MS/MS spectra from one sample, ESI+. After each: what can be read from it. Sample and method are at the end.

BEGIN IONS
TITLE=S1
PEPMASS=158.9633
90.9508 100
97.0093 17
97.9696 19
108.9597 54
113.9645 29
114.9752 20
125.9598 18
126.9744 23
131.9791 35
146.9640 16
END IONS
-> Reads as inorganic or metal-containing ion. Retention 9.7 min.

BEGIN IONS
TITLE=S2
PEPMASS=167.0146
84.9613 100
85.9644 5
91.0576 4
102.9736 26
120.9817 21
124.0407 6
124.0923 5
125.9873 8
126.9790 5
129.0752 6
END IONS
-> Reads as inorganic or metal-containing ion. Retention 9.7 min.

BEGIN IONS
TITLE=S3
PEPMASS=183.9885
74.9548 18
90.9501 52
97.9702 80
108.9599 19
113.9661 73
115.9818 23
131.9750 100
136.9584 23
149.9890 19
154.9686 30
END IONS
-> Reads as inorganic or metal-containing ion. Retention 9.7 min.

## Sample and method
Listed for the study as a whole: Mus musculus, Trypanosoma cruzi
Mass spectrometer: maXis
Dataset: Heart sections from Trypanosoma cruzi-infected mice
